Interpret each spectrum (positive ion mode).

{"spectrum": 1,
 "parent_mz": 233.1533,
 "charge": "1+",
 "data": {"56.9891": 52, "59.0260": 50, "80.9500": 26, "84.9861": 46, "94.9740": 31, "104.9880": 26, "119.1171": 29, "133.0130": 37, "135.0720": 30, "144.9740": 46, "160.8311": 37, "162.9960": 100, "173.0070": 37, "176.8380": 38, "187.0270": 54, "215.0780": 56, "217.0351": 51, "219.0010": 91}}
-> No confident formula. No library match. Eluted at 57.1 min.

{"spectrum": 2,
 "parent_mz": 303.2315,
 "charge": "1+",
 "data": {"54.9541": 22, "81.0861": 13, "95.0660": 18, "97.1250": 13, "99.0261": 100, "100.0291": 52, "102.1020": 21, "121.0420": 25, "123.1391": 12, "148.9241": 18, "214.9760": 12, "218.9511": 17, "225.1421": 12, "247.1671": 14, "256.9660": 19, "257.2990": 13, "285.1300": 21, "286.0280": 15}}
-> Ion formula probably C20H31O2+. This scan alone may not settle the call. Some main peaks are unassigned, so the spectrum may be mixed. Eluted at 57.1 min.

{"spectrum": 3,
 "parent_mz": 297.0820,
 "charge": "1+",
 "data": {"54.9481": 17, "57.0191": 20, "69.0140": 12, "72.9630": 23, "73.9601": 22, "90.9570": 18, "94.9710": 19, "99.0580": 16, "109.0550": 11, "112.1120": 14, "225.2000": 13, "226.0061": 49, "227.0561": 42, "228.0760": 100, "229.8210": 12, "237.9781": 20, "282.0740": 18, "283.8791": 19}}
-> No confident formula. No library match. Eluted at 57.1 min.

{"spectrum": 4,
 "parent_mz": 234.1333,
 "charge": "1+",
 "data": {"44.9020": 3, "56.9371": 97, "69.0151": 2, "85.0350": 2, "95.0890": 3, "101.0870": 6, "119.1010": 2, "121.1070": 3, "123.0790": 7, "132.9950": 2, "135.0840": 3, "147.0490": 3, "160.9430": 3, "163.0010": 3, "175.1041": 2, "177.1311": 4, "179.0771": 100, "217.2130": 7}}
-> Ion formula probably C10H20NO5+. Another ion of the same compound would help confirm this. Eluted at 57.1 min.

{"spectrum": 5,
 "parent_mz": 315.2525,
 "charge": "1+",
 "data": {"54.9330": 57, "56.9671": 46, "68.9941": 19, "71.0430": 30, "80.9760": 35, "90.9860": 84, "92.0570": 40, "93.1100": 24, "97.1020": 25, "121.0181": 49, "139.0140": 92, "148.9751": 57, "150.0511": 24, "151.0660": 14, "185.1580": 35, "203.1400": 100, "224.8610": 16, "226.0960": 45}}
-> No confident formula. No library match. Eluted at 57.1 min.

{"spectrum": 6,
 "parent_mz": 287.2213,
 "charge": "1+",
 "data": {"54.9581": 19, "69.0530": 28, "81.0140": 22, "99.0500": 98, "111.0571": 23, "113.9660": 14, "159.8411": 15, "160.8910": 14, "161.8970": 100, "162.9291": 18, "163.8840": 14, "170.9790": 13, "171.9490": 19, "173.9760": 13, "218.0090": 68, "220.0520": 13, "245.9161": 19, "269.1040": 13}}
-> Ion formula probably C16H31O4+. This scan alone may not settle the call. Some main peaks are unassigned, so the spectrum may be mixed. Eluted at 57.1 min.

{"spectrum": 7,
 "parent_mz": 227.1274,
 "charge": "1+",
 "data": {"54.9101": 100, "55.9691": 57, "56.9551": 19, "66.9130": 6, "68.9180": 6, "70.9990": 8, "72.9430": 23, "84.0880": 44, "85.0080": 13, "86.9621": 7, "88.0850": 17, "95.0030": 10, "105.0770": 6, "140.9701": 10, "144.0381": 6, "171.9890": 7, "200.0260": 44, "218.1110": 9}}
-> Ion formula probably C12H19O4+. This scan alone may not settle the call. Some main peaks are unassigned, so the spectrum may be mixed. Eluted at 57.1 min.

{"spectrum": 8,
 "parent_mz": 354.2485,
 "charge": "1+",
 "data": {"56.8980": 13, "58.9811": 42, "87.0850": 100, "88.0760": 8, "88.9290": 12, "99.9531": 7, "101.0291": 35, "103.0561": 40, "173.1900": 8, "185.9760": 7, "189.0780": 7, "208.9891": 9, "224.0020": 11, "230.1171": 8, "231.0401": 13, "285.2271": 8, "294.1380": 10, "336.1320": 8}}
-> No confident formula. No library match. Eluted at 57.1 min.

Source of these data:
Sample origin: Homo sapiens
Mass spectrometer: Orbitrap Eclipse
Study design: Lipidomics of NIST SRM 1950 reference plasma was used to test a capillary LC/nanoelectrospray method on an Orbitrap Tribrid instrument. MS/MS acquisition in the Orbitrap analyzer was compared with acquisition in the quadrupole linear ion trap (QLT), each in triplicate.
Sample metadata: material: plasma (NIST SRM 1950 reference material); method: MS/MS in quadrupole linear ion trap
Study: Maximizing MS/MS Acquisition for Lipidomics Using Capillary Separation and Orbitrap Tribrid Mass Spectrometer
Tags: lipidomics, nanoLC, tribrid instrument
